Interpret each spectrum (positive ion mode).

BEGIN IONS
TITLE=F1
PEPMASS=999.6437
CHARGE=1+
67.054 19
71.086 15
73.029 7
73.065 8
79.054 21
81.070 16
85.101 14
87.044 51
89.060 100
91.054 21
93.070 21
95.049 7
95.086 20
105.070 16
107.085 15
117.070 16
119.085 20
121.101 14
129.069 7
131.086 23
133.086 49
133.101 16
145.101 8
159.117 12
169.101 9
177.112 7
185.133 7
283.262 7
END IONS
[M+Na]+ of C48H96O19; a weak lead is CCCCCCCCCCCCCC(=O)OCCOCCOCCOCCOCCOCCOCCOCCOCCOCCOCCOCCOCCOCCOCCOCCOCCO or something close to it. This ion alone may not settle the call. (p = 0.53). tR 430 s.
Fragment ions: 67.054 = C5H7+ | 71.086 = C5H11+ | 73.029 = C3H5O2+ | 73.065 = C4H9O+ | 79.054 = C6H7+ | 81.070 = C6H9+ | 85.101 = C6H13+ | 87.044 = C4H7O2+ | 89.060 = C4H9O2+ | 91.054 = C7H7+ | 93.070 = C7H9+ | 95.049 = C6H7O+ | 95.086 = C7H11+ | 105.070 = C8H9+ | 107.085 = C8H11+ | 117.070 = C9H9+ | 119.085 = C9H11+ | 121.101 = C9H13+ | 129.069 = C10H9+ | 131.086 = C10H11+ | 145.101 = C11H13+ | 159.117 = C12H15+ | 169.101 = C13H13+ | 177.112 = C8H17O4+ | 185.133 = C14H17+ | 283.262 = C18H35O2+

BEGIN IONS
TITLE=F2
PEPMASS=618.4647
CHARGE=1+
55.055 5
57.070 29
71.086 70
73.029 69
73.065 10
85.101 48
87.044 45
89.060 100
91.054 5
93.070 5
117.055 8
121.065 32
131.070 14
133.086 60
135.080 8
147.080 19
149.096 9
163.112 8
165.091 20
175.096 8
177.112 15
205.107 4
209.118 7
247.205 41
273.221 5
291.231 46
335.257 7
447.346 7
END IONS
Small ions: 117.055 C5H9O3+, 93.070 C7H9+, 91.054 C7H7+, 89.060 C4H9O2+, 87.044 C4H7O2+, 85.101 C6H13+, 73.065 C4H9O+, 73.029 C3H5O2+, 71.086 C5H11+, 57.070 C4H9+, 55.055 C4H7+. Possible markers: 89.060 (polyethylene glycol unit). Formula: undetermined. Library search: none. tR 434 s.

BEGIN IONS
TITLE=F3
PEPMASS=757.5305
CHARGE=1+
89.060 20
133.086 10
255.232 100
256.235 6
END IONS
[M+H]+ of C38H76O14; probably CCCCCCCCCCCCCC(=O)OCCOCCOCCOCCOCCOCCOCCOCCOCCOCCOCCOCCO or a near isomer. (p = 0.73). tR 434 s.
Fragment ions: 89.060 = C4H9O2+ | 255.232 = C16H31O2+
Chance of each structure for C38H76O14 [M+H]+: CCCCCCCCCCCCCC(=O)OCCOCCOCCOCCOCCOCCOCCOCCOCCOCCOCCOCCO (73%) | not listed (27%)

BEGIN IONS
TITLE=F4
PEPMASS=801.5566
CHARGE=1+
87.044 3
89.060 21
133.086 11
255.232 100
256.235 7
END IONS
[M+H]+ of C40H80O15; probably CCCCCCCCCCCCCC(=O)OCCOCCOCCOCCOCCOCCOCCOCCOCCOCCOCCOCCOCCO or a near isomer. (p = 0.75). tR 433 s.
Fragment ions: 89.060 = C4H9O2+ | 255.232 = C16H31O2+
Chance of each structure for C40H80O15 [M+H]+: CCCCCCCCCCCCCC(=O)OCCOCCOCCOCCOCCOCCOCCOCCOCCOCCOCCOCCOCCO (75%) | not listed (25%)

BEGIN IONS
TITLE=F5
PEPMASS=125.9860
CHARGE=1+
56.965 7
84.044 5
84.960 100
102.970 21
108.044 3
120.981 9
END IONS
Probably not a sample metabolite as such: calcium adduct ion, CaC3H4NO2+. (p = 0.65). tR 433 s.

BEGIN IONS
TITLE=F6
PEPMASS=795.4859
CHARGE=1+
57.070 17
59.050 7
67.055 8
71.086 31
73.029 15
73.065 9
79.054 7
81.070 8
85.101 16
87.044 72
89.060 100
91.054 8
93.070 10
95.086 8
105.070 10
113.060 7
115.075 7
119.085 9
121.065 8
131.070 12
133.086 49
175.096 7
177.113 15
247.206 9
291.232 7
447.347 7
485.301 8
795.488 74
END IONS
[M+K]+ of C38H76O14; a weak lead is CCCCCCCCCCCCCC(=O)OCCOCCOCCOCCOCCOCCOCCOCCOCCOCCOCCOCCO or something close to it. This ion alone may not settle the call. (p = 0.62). tR 434 s.
Fragment ions: 57.070 = C4H9+ | 59.050 = C3H7O+ | 67.055 = C5H7+ | 71.086 = C5H11+ | 73.029 = C3H5O2+ | 73.065 = C4H9O+ | 79.054 = C6H7+ | 81.070 = C6H9+ | 85.101 = C6H13+ | 87.044 = C4H7O2+ | 89.060 = C4H9O2+ | 91.054 = C7H7+ | 93.070 = C7H9+ | 95.086 = C7H11+ | 105.070 = C8H9+ | 113.060 = C6H9O2+ | 115.075 = C6H11O2+ | 119.085 = C9H11+ | 121.065 = C8H9O+ | 131.070 = C6H11O3+ | 175.096 = C8H15O4+ | 177.113 = C8H17O4+ | 247.206 = C17H27O+ | 291.232 = C19H31O2+ | 795.488 = C38H76KO14+ (precursor)

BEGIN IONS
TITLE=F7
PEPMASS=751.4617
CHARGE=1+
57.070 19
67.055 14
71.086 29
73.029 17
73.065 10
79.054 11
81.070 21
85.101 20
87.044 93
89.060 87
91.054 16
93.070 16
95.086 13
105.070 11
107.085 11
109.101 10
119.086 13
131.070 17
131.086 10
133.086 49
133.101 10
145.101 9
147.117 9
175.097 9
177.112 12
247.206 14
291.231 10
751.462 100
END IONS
Ion formula probably C36H72KO13+. This ion alone may not settle the call. (p = 0.61). tR 436 s.
Fragment ions: 57.070 = C4H9+ | 67.055 = C5H7+ | 71.086 = C5H11+ | 73.029 = C3H5O2+ | 73.065 = C4H9O+ | 79.054 = C6H7+ | 81.070 = C6H9+ | 85.101 = C6H13+ | 87.044 = C4H7O2+ | 89.060 = C4H9O2+ | 91.054 = C7H7+ | 93.070 = C7H9+ | 95.086 = C7H11+ | 105.070 = C8H9+ | 107.085 = C8H11+ | 109.101 = C8H13+ | 119.086 = C9H11+ | 131.070 = C6H11O3+ | 131.086 = C10H11+ | 145.101 = C11H13+ | 147.117 = C11H15+ | 175.097 = C8H15O4+ | 177.112 = C8H17O4+ | 247.206 = C17H27O+ | 291.231 = C19H31O2+ | 751.462 = C36H72KO13+ (precursor)

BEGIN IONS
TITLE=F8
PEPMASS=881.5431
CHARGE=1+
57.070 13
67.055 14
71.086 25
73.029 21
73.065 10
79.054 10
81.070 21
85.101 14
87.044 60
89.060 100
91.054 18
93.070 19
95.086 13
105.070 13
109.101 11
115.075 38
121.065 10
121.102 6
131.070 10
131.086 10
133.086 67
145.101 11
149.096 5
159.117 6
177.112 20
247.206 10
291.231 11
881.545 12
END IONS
Small ions: 159.117 C12H15+, 149.096 C10H13O+, 145.101 C11H13+, 131.086 C10H11+, 121.102 C9H13+, 109.101 C8H13+, 105.070 C8H9+, 95.086 C7H11+, 93.070 C7H9+, 91.054 C7H7+, 89.060 C4H9O2+, 87.044 C4H7O2+, 85.101 C6H13+, 81.070 C6H9+, 79.054 C6H7+, 73.065 C4H9O+, 73.029 C3H5O2+, 71.086 C5H11+, 67.055 C5H7+, 57.070 C4H9+. Possible markers: 91.054 (benzyl or tropylium), 89.060 (polyethylene glycol unit). Formula: undetermined. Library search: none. tR 434 s.

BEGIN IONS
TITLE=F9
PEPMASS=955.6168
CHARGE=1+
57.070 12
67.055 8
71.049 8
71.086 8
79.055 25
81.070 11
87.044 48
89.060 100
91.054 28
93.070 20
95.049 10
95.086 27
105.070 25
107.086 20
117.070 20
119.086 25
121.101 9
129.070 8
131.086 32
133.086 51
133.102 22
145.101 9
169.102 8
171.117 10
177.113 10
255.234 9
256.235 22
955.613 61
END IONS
[M+Na]+ of C46H92O18; a weak lead is CCCCCCCCCCCCCC(=O)OCCOCCOCCOCCOCCOCCOCCOCCOCCOCCOCCOCCOCCOCCOCCOCCO or something close to it. Class: Fatty Acyls. This ion alone may not settle the call. (p = 0.70). tR 430 s.
Fragment ions: 57.070 = C4H9+ | 67.055 = C5H7+ | 71.049 = C4H7O+ | 71.086 = C5H11+ | 79.055 = C6H7+ | 81.070 = C6H9+ | 87.044 = C4H7O2+ | 89.060 = C4H9O2+ | 91.054 = C7H7+ | 93.070 = C7H9+ | 95.049 = C6H7O+ | 95.086 = C7H11+ | 105.070 = C8H9+ | 107.086 = C8H11+ | 117.070 = C9H9+ | 119.086 = C9H11+ | 121.101 = C9H13+ | 129.070 = C10H9+ | 131.086 = C10H11+ | 145.101 = C11H13+ | 169.102 = C13H13+ | 171.117 = C13H15+ | 955.613 = C46H92NaO18+ (precursor)

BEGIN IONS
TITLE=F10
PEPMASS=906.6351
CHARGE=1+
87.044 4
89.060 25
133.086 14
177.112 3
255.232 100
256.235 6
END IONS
[M+NH4]+ of C44H88O17; probably CCCCCCCCCCCCCC(=O)OCCOCCOCCOCCOCCOCCOCCOCCOCCOCCOCCOCCOCCOCCOCCO or a near isomer. Class: Fatty Acyls. (p = 0.77). tR 431 s.
Fragment ions: 87.044 = C4H7O2+ | 89.060 = C4H9O2+ | 255.232 = C16H31O2+
Chance of each structure for C44H88O17 [M+NH4]+: CCCCCCCCCCCCCC(=O)OCCOCCOCCOCCOCCOCCOCCOCCOCCOCCOCCOCCOCCOCCOCCO (77%) | not listed (23%)

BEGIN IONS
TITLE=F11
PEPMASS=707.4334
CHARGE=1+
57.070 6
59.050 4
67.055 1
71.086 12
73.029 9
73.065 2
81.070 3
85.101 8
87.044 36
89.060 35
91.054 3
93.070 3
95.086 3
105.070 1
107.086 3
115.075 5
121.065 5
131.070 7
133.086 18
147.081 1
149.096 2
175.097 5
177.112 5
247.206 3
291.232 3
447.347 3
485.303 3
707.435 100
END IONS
Small ions: 131.070 C6H11O3+, 107.086 C8H11+, 95.086 C7H11+, 93.070 C7H9+, 91.054 C7H7+, 89.060 C4H9O2+, 87.044 C4H7O2+, 85.101 C6H13+, 81.070 C6H9+, 73.029 C3H5O2+, 71.086 C5H11+, 59.050 C3H7O+, 57.070 C4H9+. Possible markers: 89.060 (polyethylene glycol unit). Ranked ion formulas (unconfirmed): C39H63O11+ (score 0.11, explains 97%). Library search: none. tR 437 s.

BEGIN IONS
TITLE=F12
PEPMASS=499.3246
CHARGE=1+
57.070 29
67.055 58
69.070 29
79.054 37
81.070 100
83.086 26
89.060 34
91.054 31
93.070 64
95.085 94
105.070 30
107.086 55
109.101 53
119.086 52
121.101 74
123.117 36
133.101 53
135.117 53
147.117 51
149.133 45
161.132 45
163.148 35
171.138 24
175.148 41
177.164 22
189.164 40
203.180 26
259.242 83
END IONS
Ion formula probably C27H47O8+. (p = 0.56). tR 436 s.
Fragment ions: 57.070 = C4H9+ | 67.055 = C5H7+ | 69.070 = C5H9+ | 79.054 = C6H7+ | 81.070 = C6H9+ | 83.086 = C6H11+ | 91.054 = C7H7+ | 93.070 = C7H9+ | 95.085 = C7H11+ | 105.070 = C8H9+ | 107.086 = C8H11+ | 109.101 = C8H13+ | 119.086 = C9H11+ | 121.101 = C9H13+ | 123.117 = C9H15+ | 135.117 = C10H15+ | 147.117 = C11H15+ | 149.133 = C11H17+ | 161.132 = C12H17+ | 163.148 = C12H19+ | 171.138 = C10H19O2+ | 175.148 = C13H19+ | 177.164 = C13H21+ | 189.164 = C14H21+ | 203.180 = C15H23+ | 259.242 = C19H31+

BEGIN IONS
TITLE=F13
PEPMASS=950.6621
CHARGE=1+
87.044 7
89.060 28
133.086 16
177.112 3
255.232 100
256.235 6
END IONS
[M+NH4]+ of C46H92O18; probably CCCCCCCCCCCCCC(=O)OCCOCCOCCOCCOCCOCCOCCOCCOCCOCCOCCOCCOCCOCCOCCOCCO or a near isomer. Class: Fatty Acyls. (p = 0.75). tR 431 s.
Fragment ions: 87.044 = C4H7O2+ | 89.060 = C4H9O2+ | 255.232 = C16H31O2+
Chance of each structure for C46H92O18 [M+NH4]+: CCCCCCCCCCCCCC(=O)OCCOCCOCCOCCOCCOCCOCCOCCOCCOCCOCCOCCOCCOCCOCCOCCO (75%) | not listed (25%)

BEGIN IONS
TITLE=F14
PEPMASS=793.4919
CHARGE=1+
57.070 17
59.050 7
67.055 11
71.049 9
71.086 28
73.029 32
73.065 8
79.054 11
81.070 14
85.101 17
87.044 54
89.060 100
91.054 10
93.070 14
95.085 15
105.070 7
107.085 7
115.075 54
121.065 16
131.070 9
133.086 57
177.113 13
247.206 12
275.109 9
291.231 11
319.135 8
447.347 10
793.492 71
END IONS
Ion C38H74NaO15+, likely [M+Na]+ of C38H74O15; structure open. This ion alone may not settle the call. (p = 0.71). tR 435 s.
Fragment ions: 57.070 = C4H9+ | 59.050 = C3H7O+ | 67.055 = C5H7+ | 71.049 = C4H7O+ | 71.086 = C5H11+ | 73.029 = C3H5O2+ | 73.065 = C4H9O+ | 79.054 = C6H7+ | 81.070 = C6H9+ | 85.101 = C6H13+ | 87.044 = C4H7O2+ | 89.060 = C4H9O2+ | 91.054 = C7H7+ | 93.070 = C7H9+ | 95.085 = C7H11+ | 105.070 = C8H9+ | 107.085 = C8H11+ | 115.075 = C6H11O2+ | 121.065 = C8H9O+ | 131.070 = C6H11O3+ | 177.113 = C8H17O4+ | 247.206 = C17H27O+ | 275.109 = C10H20NaO7+ | 447.347 = C26H48NaO4+ | 793.492 = C38H74NaO15+ (precursor)

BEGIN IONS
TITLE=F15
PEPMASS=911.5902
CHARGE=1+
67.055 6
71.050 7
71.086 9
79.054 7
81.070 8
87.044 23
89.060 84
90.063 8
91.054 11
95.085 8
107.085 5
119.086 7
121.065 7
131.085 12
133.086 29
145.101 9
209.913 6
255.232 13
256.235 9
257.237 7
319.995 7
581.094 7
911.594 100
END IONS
[M+Na]+ of C44H88O17; probably CCCCCCCCCCCCCC(=O)OCCOCCOCCOCCOCCOCCOCCOCCOCCOCCOCCOCCOCCOCCOCCO or a near isomer. Class: Fatty Acyls. This ion alone may not settle the call. (p = 0.73). tR 431 s.
Fragment ions: 67.055 = C5H7+ | 71.050 = C4H7O+ | 71.086 = C5H11+ | 79.054 = C6H7+ | 81.070 = C6H9+ | 87.044 = C4H7O2+ | 89.060 = C4H9O2+ | 91.054 = C7H7+ | 95.085 = C7H11+ | 107.085 = C8H11+ | 119.086 = C9H11+ | 121.065 = C8H9O+ | 131.085 = C10H11+ | 145.101 = C11H13+ | 255.232 = C16H31O2+ | 911.594 = C44H88NaO17+ (precursor)

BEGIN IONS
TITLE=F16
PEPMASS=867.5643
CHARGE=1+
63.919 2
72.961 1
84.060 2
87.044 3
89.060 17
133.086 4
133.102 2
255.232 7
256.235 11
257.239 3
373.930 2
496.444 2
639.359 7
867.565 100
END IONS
[M+Na]+ of C42H84O16; a weak lead is CCCCCCCCCCCCCC(=O)OCCOCCOCCOCCOCCOCCOCCOCCOCCOCCOCCOCCOCCOCCO or something close to it. This ion alone may not settle the call. (p = 0.56). tR 432 s.
Fragment ions: 87.044 = C4H7O2+ | 89.060 = C4H9O2+ | 255.232 = C16H31O2+ | 639.359 = C28H56NaO14+ | 867.565 = C42H84NaO16+ (precursor)

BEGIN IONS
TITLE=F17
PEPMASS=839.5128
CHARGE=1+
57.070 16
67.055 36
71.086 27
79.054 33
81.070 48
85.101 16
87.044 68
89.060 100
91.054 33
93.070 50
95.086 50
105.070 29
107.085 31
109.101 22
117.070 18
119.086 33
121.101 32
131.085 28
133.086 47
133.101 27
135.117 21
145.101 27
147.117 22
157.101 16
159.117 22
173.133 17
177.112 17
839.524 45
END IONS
[M+K]+ of C40H80O15; a weak lead is CCCCCCCCCCCCCC(=O)OCCOCCOCCOCCOCCOCCOCCOCCOCCOCCOCCOCCOCCO or something close to it. This ion alone may not settle the call. (p = 0.65). tR 433 s.
Fragment ions: 57.070 = C4H9+ | 67.055 = C5H7+ | 71.086 = C5H11+ | 79.054 = C6H7+ | 81.070 = C6H9+ | 85.101 = C6H13+ | 87.044 = C4H7O2+ | 89.060 = C4H9O2+ | 91.054 = C7H7+ | 93.070 = C7H9+ | 95.086 = C7H11+ | 105.070 = C8H9+ | 107.085 = C8H11+ | 109.101 = C8H13+ | 117.070 = C9H9+ | 119.086 = C9H11+ | 121.101 = C9H13+ | 131.085 = C10H11+ | 135.117 = C10H15+ | 145.101 = C11H13+ | 147.117 = C11H15+ | 157.101 = C12H13+ | 159.117 = C12H15+ | 173.133 = C13H17+ | 177.112 = C8H17O4+

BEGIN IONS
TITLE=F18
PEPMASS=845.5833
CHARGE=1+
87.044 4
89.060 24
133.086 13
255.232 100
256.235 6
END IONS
[M+H]+ of C42H84O16; a weak lead is CCCCCCCCCCCCCC(=O)OCCOCCOCCOCCOCCOCCOCCOCCOCCOCCOCCOCCOCCOCCO or something close to it. (p = 0.61). tR 432 s.
Fragment ions: 87.044 = C4H7O2+ | 89.060 = C4H9O2+ | 255.232 = C16H31O2+
Chance of each structure for C42H84O16 [M+H]+: CCCCCCCCCCCCCC(=O)OCCOCCOCCOCCOCCOCCOCCOCCOCCOCCOCCOCCOCCOCCO (61%) | not listed (39%)

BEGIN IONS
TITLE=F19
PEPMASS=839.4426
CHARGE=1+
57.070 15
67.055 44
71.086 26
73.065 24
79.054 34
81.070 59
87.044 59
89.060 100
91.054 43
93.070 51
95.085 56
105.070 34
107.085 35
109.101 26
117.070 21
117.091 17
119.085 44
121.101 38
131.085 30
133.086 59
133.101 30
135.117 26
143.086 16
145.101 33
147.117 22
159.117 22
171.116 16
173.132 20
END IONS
Small ions: 173.132 C13H17+, 171.116 C13H15+, 159.117 C12H15+, 147.117 C11H15+, 145.101 C11H13+, 143.086 C11H11+, 135.117 C10H15+, 131.085 C10H11+, 121.101 C9H13+, 119.085 C9H11+, 117.070 C9H9+, 109.101 C8H13+, 107.085 C8H11+, 105.070 C8H9+, 95.085 C7H11+, 93.070 C7H9+, 91.054 C7H7+, 89.060 C4H9O2+, 87.044 C4H7O2+, 81.070 C6H9+, 79.054 C6H7+, 73.065 C4H9O+, 71.086 C5H11+, 67.055 C5H7+, 57.070 C4H9+. Possible markers: 91.054 (benzyl or tropylium), 89.060 (polyethylene glycol unit). Formula: undetermined. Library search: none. tR 435 s.

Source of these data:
Organism: Homo sapiens
Instrument: Q Exactive
Study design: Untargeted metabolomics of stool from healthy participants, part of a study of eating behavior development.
Method: C18 RP-UHPLC, Q Exactive, positive mode
Extract: ethanol-water (9:1)
Clinical group: healthy
Material: stool
Title: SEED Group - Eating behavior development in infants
